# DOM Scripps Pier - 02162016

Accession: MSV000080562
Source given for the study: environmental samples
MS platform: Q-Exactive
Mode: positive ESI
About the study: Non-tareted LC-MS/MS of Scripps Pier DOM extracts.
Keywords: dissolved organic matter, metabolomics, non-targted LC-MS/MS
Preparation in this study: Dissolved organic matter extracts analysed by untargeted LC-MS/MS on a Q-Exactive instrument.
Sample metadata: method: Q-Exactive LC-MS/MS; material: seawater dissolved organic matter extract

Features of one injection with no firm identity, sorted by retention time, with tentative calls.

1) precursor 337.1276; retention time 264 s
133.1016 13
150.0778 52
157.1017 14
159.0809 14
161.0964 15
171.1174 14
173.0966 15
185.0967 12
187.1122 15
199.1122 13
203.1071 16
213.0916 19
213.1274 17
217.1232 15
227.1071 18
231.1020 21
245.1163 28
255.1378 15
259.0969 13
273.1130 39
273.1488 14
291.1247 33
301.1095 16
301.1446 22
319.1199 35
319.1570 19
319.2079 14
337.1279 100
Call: Ion formula C17H21O7+; adduct and structure open. A better scan would help confirm this. (p = 0.96).
Fragment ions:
- 133.1016 C10H13+
- 157.1017 C12H13+
- 159.0809 C11H11O+
- 161.0964 C11H13O+
- 171.1174 C13H15+
- 173.0966 C12H13O+
- 185.0967 C13H13O+
- 187.1122 C13H15O+
- 199.1122 C14H15O+
- 203.1071 C13H15O2+
- 213.0916 C14H13O2+
- 213.1274 C15H17O+
- 217.1232 C14H17O2+
- 227.1071 C15H15O2+
- 231.1020 C14H15O3+
- 259.0969 C15H15O4+ (C2H6O3 lost)
- 273.1130 C16H17O4+ (CH2O2 + H2O lost)
- 337.1279 C17H21O7+ (precursor)

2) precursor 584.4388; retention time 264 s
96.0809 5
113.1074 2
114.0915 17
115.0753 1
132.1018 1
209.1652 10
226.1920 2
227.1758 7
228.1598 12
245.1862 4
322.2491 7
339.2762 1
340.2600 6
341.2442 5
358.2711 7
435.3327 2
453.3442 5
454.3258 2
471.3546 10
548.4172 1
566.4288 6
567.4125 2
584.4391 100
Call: Likely NCCCCCC(=O)NCCCCCC(=O)NCCCCCC(=O)NCCCCCC(=O)NCCCCCC(=O)O (C30H57N5O6, [M+H]+). Likely class: Fatty Acyls. (p = 0.80).
Fragment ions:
- 96.0809 C6H10N+
- 113.1074 C6H13N2+
- 114.0915 C6H12NO+ (piece *C(=O)CCCCCN)
- 132.1018 C6H14NO2+ (piece *NCCCCCC(=O)O)
- 209.1652 C12H21N2O+
- 226.1920 C12H24N3O+
- 227.1758 C12H23N2O2+ (piece *C(=O)CCCCCNC(=O)CCCCCN)
- 228.1598 C12H22NO3+ (piece *CCCCCC(=O)NCCCCCC(=O)O)
- 245.1862 C12H25N2O3+ (piece *NCCCCCC(=O)NCCCCCC(=O)O)
- 322.2491 C18H32N3O2+
- 339.2762 C18H35N4O2+
- 340.2600 C18H34N3O3+ (piece *C(=O)CCCCCNC(=O)CCCCCNC(=O)CCCCCN)
- 341.2442 C18H33N2O4+ (piece *CCCCCC(=O)NCCCCCC(=O)NCCCCCC(=O)O)
- 358.2711 C18H36N3O4+ (piece *NCCCCCC(=O)NCCCCCC(=O)NCCCCCC(=O)O)
- 435.3327 C24H43N4O3+
- 453.3442 C24H45N4O4+ (piece *C(=O)CCCCCNC(=O)CCCCCNC(=O)CCCCCNC(=O)CCCCCN)
- 471.3546 C24H47N4O5+ (piece *NCCCCCC(=O)NCCCCCC(=O)NCCCCCC(=O)NCCCCCC(=O)O)
- 566.4288 C30H56N5O5+ (H2O lost)
- 567.4125 C30H55N4O6+ (NH3 lost)
- 584.4391 C30H58N5O6+ (precursor)
Possible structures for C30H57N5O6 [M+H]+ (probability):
- NCCCCCC(=O)NCCCCCC(=O)NCCCCCC(=O)NCCCCCC(=O)NCCCCCC(=O)O 0.80
- other 0.20

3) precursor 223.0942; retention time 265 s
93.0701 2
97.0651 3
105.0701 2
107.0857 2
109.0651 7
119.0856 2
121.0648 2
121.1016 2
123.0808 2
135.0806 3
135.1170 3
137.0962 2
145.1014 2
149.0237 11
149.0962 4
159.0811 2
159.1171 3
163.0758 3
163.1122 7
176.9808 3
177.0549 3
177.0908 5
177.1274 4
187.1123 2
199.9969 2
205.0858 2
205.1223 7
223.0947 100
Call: Ion formula probably C10H16NaO4+.

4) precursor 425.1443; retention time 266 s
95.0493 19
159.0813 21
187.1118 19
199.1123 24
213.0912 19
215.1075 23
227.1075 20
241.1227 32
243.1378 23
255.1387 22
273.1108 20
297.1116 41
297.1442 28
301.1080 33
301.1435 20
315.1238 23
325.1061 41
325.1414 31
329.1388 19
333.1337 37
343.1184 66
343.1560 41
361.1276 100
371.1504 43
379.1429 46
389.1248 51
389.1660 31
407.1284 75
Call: Likely calcium adduct ion: CaC14H29N2O10+. (p = 0.57)

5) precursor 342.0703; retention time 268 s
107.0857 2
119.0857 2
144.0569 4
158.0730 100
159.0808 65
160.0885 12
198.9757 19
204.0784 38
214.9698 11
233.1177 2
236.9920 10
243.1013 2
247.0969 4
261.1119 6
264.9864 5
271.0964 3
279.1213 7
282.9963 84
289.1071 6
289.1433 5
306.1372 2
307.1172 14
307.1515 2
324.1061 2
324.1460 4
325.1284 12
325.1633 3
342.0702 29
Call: Ion formula probably C15H21BrNO3+. (p = 0.65).
Fragment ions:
- 158.0730 C11H10O+•
- 159.0808 C11H11O+
- 160.0885 C11H12O+•
- 198.9757 C8H8BrO+
- 204.0784 C12H12O3+•
- 214.9698 C8H8BrO2+
- 236.9920 C11H10BrO+
- 264.9864 C12H10BrO2+ (C3H11NO lost)
- 282.9963 C12H12BrO3+ (C3H9N lost)
- 342.0702 C15H21BrNO3+ (precursor)

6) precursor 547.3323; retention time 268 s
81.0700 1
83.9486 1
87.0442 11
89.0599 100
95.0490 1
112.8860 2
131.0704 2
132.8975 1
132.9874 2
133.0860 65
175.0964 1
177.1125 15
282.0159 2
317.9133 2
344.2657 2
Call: Likely dodecaethylene glycol, OCCOCCOCCOCCOCCOCCOCCOCCOCCOCCOCCOCCO (C24H50O13, [M+H]+). Likely class: Organooxygen compounds. (p = 0.84).
Fragment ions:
- 87.0442 C4H7O2+
- 89.0599 C4H9O2+ (piece *CCOCCO)
- 133.0860 C6H13O3+ (piece *CCOCCOCCO)
- 177.1125 C8H17O4+ (piece *CCOCCOCCOCCO)
Possible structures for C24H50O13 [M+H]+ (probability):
- dodecaethylene glycol, OCCOCCOCCOCCOCCOCCOCCOCCOCCOCCOCCOCCO 0.84
- other 0.16

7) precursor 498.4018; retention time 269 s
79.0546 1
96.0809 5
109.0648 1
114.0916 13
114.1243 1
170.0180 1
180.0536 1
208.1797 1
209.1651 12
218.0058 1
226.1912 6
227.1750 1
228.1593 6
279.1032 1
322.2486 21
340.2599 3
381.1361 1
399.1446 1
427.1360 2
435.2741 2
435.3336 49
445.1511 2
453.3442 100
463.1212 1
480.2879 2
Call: Mass differences fit C2H7N to 453.3442. Fragments with one fitting formula: 114.0916 C6H12NO+, 96.0809 C6H10N+.

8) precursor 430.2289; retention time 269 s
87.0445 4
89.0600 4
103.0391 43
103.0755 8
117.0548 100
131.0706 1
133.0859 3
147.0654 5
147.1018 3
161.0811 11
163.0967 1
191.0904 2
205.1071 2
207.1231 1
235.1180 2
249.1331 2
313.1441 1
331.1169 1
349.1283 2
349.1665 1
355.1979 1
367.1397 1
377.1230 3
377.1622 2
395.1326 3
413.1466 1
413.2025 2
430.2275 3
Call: Likely COC(=O)COCCOCCOCCOCCOCCOCCOCC(=O)O (C17H32O11, [M+NH4]+). (p = 0.74).
Fragment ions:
- 89.0600 C4H9O2+
- 103.0391 C4H7O3+
- 103.0755 C5H11O2+
- 117.0548 C5H9O3+ (piece *CCOCC(=O)OC)
- 147.0654 C6H11O4+
- 161.0811 C7H13O4+ (piece *CCOCCOCC(=O)OC)
- 430.2275 C17H36NO11+ (precursor)
Possible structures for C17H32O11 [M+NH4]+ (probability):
- COC(=O)COCCOCCOCCOCCOCCOCCOCC(=O)O 0.74
- other 0.26

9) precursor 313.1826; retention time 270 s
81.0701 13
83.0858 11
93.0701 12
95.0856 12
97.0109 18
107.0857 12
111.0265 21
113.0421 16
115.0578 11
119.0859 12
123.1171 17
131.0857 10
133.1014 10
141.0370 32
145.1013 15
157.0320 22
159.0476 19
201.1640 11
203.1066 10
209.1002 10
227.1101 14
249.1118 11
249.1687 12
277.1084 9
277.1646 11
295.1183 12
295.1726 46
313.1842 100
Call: Ion formula probably C17H29O3S+. A better scan would help confirm this. (p = 0.79).
Fragment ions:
- 81.0701 C6H9+
- 83.0858 C6H11+
- 93.0701 C7H9+
- 95.0856 C7H11+
- 97.0109 C5H5S+
- 107.0857 C8H11+
- 111.0265 C6H7S+
- 113.0421 C6H9S+
- 115.0578 C6H11S+
- 119.0859 C9H11+
- 123.1171 C9H15+
- 131.0857 C10H11+
- 133.1014 C10H13+
- 141.0370 C7H9OS+
- 145.1013 C11H13+
- 157.0320 C7H9O2S+
- 159.0476 C7H11O2S+
- 201.1640 C15H21+
- 209.1002 C12H17OS+
- 227.1101 C12H19O2S+ (C5H10O lost)
- 295.1726 C17H27O2S+ (H2O lost)
- 313.1842 C17H29O3S+ (precursor)

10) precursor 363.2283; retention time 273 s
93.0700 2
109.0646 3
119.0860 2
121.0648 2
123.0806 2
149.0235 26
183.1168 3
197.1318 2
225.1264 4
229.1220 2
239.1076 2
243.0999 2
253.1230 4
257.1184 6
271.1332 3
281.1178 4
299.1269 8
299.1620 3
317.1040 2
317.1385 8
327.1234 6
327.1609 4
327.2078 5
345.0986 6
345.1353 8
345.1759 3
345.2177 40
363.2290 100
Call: Ion formula probably C20H31N2O4+. (p = 0.72).
Fragment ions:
- 93.0700 C7H9+
- 109.0646 C7H9O+
- 119.0860 C9H11+
- 121.0648 C8H9O+
- 123.0806 C8H11O+
- 149.0235 C8H5O3+
- 183.1168 C14H15+
- 197.1318 C15H17+
- 229.1220 C15H17O2+
- 253.1230 C17H17O2+
- 271.1332 C17H19O3+ (C3H12N2O lost)
- 327.2078 C20H27N2O2+ (2 H2O lost)
- 345.2177 C20H29N2O3+ (H2O lost)
- 363.2290 C20H31N2O4+ (precursor)

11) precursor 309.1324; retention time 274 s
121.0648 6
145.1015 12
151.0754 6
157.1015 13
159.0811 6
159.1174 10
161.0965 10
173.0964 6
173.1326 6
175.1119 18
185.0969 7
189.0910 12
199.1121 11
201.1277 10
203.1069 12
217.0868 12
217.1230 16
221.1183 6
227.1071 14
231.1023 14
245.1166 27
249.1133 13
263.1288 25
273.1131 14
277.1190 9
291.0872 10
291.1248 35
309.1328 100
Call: Ion formula C16H21O6+; adduct and structure open. (p = 1.00).
Fragment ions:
- 121.0648 C8H9O+
- 145.1015 C11H13+
- 151.0754 C9H11O2+
- 157.1015 C12H13+
- 159.0811 C11H11O+
- 159.1174 C12H15+
- 161.0965 C11H13O+
- 173.0964 C12H13O+
- 173.1326 C13H17+
- 175.1119 C12H15O+
- 185.0969 C13H13O+
- 189.0910 C12H13O2+
- 199.1121 C14H15O+
- 201.1277 C14H17O+
- 203.1069 C13H15O2+
- 217.0868 C13H13O3+ (C3H8O3 lost)
- 217.1230 C14H17O2+ (C2H4O4 lost)
- 221.1183 C13H17O3+ (C3H4O3 lost)
- 227.1071 C15H15O2+ (CH6O4 lost)
- 231.1023 C14H15O3+ (C2H6O3 lost)
- 245.1166 C15H17O3+ (CH2O2 + H2O lost)
- 249.1133 C14H17O4+ (C2H4O2 lost)
- 263.1288 C15H19O4+ (CH2O2 lost)
- 273.1131 C16H17O4+ (2 H2O lost)
- 309.1328 C16H21O6+ (precursor)

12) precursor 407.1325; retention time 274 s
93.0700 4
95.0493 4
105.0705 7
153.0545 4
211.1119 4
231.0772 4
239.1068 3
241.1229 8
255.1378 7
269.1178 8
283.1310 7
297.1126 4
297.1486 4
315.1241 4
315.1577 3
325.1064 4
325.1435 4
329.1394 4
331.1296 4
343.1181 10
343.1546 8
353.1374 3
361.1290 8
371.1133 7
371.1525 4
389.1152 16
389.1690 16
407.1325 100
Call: Ion formula probably C20H23O9+. A better scan would help confirm this. (p = 0.77).
Fragment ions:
- 93.0700 C7H9+
- 95.0493 C6H7O+
- 105.0705 C8H9+
- 153.0545 C8H9O3+
- 211.1119 C15H15O+
- 239.1068 C16H15O2+
- 241.1229 C16H17O2+
- 255.1378 C17H19O2+
- 269.1178 C17H17O3+
- 297.1126 C18H17O4+
- 315.1241 C18H19O5+ (C2H4O4 lost)
- 325.1064 C19H17O5+ (CH6O4 lost)
- 329.1394 C19H21O5+ (CH2O4 lost)
- 343.1181 C19H19O6+ (CH2O2 + H2O lost)
- 361.1290 C19H21O7+ (CH2O2 lost)
- 371.1133 C20H19O7+ (2 H2O lost)
- 407.1325 C20H23O9+ (precursor)

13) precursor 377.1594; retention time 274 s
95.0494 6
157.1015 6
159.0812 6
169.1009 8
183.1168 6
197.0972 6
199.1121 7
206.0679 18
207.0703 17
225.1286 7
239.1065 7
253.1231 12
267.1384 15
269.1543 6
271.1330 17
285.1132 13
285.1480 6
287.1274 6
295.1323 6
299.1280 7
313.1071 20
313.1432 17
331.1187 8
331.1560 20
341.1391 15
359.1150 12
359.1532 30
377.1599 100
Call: Likely formula C20H24O7 ([M+H]+, ion C20H25O7+). (p = 0.84).
Fragment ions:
- 95.0494 C6H7O+
- 157.1015 C12H13+
- 159.0812 C11H11O+
- 169.1009 C13H13+
- 183.1168 C14H15+
- 197.0972 C14H13O+
- 199.1121 C14H15O+
- 225.1286 C16H17O+
- 239.1065 C16H15O2+
- 253.1231 C17H17O2+
- 267.1384 C18H19O2+
- 269.1543 C18H21O2+
- 271.1330 C17H19O3+
- 285.1132 C17H17O4+ (C3H8O3 lost)
- 285.1480 C18H21O3+ (C2H4O4 lost)
- 287.1274 C17H19O4+ (C3H6O3 lost)
- 295.1323 C19H19O3+ (CH6O4 lost)
- 299.1280 C18H19O4+ (C2H6O3 lost)
- 313.1071 C18H17O5+ (C2H8O2 lost)
- 313.1432 C19H21O4+ (CH2O2 + H2O lost)
- 331.1187 C18H19O6+ (C2H6O lost)
- 341.1391 C20H21O5+ (2 H2O lost)
- 377.1599 C20H25O7+ (precursor)
Possible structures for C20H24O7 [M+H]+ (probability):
- Ailanthone, C=C1C(O)C2(O)OCC34C(CC5C(C)=CC(=O)C(O)C5(C)C23)OC(=O)CC14 0.45
- other 0.55

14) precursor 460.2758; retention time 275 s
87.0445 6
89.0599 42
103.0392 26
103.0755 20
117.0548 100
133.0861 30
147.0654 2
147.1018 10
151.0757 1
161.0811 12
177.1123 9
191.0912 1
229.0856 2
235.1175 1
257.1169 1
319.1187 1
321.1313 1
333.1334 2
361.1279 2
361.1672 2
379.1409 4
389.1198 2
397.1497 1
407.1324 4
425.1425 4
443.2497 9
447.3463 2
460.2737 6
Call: Likely COC(=O)COCCOCCOCCOCCOCCOCCOCCOCCO (C19H38O11, [M+NH4]+). Likely class: Carboxylic acids and derivatives. (p = 0.72).
Fragment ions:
- 87.0445 C4H7O2+
- 89.0599 C4H9O2+ (piece *CCOCCO)
- 103.0392 C4H7O3+
- 103.0755 C5H11O2+
- 117.0548 C5H9O3+
- 133.0861 C6H13O3+ (piece *CCOCCOCCO)
- 147.1018 C7H15O3+
- 161.0811 C7H13O4+
- 177.1123 C8H17O4+ (piece *CCOCCOCCOCCO)
- 443.2497 C19H39O11+ (NH3 lost)
- 460.2737 C19H42NO11+ (precursor)
Possible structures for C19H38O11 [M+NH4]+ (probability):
- COC(=O)COCCOCCOCCOCCOCCOCCOCCOCCO 0.72
- O=C(O)CCOCCOCCOCCOCCOCCOCCOCCOCCO 0.05
- other 0.23

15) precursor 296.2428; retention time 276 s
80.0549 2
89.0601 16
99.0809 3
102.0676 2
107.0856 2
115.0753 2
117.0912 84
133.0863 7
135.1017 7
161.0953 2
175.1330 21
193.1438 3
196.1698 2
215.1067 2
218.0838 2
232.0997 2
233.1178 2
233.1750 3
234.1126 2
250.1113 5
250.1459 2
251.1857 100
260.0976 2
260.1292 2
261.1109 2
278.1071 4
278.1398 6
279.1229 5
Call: Tentatively CCOCC(C)OCC(C)OCC(C)OCC(C)O (C14H30O5, [M+NH4]+). Likely class: Organooxygen compounds. (p = 0.60).
Fragment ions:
- 89.0601 C4H9O2+
- 117.0912 C6H13O2+
- 133.0863 C6H13O3+
- 135.1017 C6H15O3+
- 251.1857 C12H27O5+ (C2H7N lost)
Possible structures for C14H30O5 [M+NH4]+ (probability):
- CCOCC(C)OCC(C)OCC(C)OCC(C)O 0.60
- 2-[2-[2-(2-ethoxypropoxy)propoxy]propoxy]propan-1-ol, CCOC(C)COC(C)COC(C)COC(C)CO 0.06
- other 0.34

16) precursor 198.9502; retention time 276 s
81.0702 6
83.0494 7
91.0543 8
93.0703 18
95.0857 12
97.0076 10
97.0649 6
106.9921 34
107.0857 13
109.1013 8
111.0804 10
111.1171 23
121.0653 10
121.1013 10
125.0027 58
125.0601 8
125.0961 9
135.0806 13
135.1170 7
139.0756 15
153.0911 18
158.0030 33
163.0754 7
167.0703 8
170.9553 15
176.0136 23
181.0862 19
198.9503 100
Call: Ion formula probably C6H4BrN2O+. This ion alone may not settle the call. Much of the strong signal is not assigned to this ion.

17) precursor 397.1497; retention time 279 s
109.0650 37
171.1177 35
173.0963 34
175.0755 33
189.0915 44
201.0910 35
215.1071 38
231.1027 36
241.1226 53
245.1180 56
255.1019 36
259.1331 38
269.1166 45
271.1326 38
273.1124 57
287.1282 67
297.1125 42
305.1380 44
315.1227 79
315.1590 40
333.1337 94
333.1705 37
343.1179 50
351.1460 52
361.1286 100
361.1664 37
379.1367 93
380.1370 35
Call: Mass differences fit 2 H2O to 361.1286, 3 H2O to 343.1179, CH2O2 + H2O to 333.1337. Fragments with one fitting formula: 171.1177 C13H15+, 109.0650 C7H9O+.

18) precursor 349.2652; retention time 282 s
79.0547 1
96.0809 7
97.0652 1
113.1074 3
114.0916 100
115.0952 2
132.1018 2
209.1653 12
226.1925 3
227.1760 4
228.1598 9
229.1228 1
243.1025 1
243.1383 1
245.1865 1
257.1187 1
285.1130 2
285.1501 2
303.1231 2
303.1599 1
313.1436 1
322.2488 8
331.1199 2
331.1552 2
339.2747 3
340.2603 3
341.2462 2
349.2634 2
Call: Fragments with one fitting formula: 114.0916 C6H12NO+, 96.0809 C6H10N+.

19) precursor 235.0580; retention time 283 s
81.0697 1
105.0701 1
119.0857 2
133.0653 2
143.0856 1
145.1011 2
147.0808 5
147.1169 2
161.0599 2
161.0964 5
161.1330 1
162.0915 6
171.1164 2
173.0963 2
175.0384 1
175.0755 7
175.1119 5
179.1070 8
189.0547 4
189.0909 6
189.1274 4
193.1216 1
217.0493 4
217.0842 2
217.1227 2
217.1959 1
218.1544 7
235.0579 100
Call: Ion formula C10H12NaO5+; adduct and structure open. This ion alone may not settle the call.
